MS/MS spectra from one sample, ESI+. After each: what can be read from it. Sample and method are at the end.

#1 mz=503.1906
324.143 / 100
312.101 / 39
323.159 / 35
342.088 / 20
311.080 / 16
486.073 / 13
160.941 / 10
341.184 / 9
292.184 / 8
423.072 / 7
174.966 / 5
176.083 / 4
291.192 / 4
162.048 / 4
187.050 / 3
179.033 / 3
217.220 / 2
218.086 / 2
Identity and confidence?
Tentative composition C26H31O10+. A better scan would help confirm this. Observed at 2600 s. Energy setting: 35.

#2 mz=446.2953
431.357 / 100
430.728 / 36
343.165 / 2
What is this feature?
Tentative composition C19H44NO10+. This ion alone may not settle the call. Much of the strong signal is not assigned to this ion. Observed at 2637 s. Energy setting: 35.

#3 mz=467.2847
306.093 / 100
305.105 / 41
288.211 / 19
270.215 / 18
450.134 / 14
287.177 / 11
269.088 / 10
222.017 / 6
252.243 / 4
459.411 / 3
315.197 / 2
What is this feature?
Ion formula C22H43O10+; adduct and structure open. A better scan would help confirm this. Much of the strong signal is not assigned to this ion. Observed at 2662 s. Energy setting: 35.

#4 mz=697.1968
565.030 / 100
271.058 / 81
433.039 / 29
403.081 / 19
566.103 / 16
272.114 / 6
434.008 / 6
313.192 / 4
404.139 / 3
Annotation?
Ion formula C31H37O18+; adduct and structure open. A better scan would help confirm this. Observed at 2632 s. Energy setting: 35.

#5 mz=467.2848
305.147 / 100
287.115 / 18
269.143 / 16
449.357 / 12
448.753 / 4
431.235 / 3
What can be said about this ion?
Ion formula C22H43O10+; adduct and structure open. A better scan would help confirm this. Observed at 2655 s. Energy setting: 35.

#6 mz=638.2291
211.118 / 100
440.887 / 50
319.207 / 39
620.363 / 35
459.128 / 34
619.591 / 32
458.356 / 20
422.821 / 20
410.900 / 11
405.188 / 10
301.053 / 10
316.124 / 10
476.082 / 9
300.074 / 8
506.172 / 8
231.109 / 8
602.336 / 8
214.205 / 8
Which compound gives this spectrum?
Tentative composition C26H40NO17+. A better scan would help confirm this. Observed at 2654 s. Energy setting: 35.

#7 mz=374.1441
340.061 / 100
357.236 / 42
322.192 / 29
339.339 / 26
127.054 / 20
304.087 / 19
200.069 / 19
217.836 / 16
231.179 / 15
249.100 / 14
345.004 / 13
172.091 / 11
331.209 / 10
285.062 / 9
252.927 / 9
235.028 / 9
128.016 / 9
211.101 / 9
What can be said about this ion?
Ion formula C16H24NO9+; adduct and structure open. A better scan would help confirm this. Much of the strong signal is not assigned to this ion. Observed at 2657 s. Energy setting: 35.

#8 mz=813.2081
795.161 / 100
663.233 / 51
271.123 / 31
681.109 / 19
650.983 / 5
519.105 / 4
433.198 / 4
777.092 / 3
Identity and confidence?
Ion formula C35H41O22+; adduct and structure open. A better scan would help confirm this. Much of the strong signal is not assigned to this ion. Observed at 2650 s. Energy setting: 35.

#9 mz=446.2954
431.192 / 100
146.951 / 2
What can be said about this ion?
Tentative composition C19H44NO10+. This ion alone may not settle the call. Much of the strong signal is not assigned to this ion. Observed at 2636 s. Energy setting: 35.

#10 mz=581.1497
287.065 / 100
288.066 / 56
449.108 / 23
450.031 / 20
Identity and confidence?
Ion formula C26H29O15+; adduct and structure open. A better scan would help confirm this. Much of the strong signal is not assigned to this ion. Observed at 2666 s. Energy setting: 35.

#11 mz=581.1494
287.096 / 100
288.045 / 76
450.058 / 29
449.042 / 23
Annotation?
Ion formula C26H29O15+; adduct and structure open. A better scan would help confirm this. Observed at 2664 s. Energy setting: 35.

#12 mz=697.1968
565.084 / 100 <C24H21O16+ (C7H16O2 lost)>
271.117 / 82 <C13H19O6+>
433.065 / 29
403.123 / 22 <C17H23O11+>
566.142 / 10
313.110 / 3
272.184 / 3
434.202 / 3
Best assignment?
Likely formula C31H36O18 ([M+H]+, ion C31H37O18+). A better scan would help confirm this. Observed at 2633 s. Energy setting: 35.

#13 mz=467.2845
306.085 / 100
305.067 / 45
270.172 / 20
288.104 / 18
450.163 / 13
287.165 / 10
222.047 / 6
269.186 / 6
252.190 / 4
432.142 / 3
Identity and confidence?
Ion formula C22H43O10+; adduct and structure open. A better scan would help confirm this. Much of the strong signal is not assigned to this ion. Observed at 2660 s. Energy setting: 35.

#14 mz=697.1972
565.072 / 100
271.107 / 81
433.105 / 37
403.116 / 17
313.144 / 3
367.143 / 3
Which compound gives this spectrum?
Ion formula C31H37O18+; adduct and structure open. A better scan would help confirm this. Much of the strong signal is not assigned to this ion. Observed at 2629 s. Energy setting: 35.

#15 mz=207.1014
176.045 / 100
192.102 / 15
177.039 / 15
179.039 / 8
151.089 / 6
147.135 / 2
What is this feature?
Tentative composition C12H15O3+. A better scan would help confirm this. Observed at 2670 s. Energy setting: 35.

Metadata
Listed for the study as a whole: Petroselinum crispum, blank sample
Acquired on: LTQ-FT (Thermo Fisher Scientific)
Sample: cultivar: Paramount; organism: Petroselinum crispum; treatment: greenhouse grown, 34S labeled
Study: LC-MS analysis of parsley
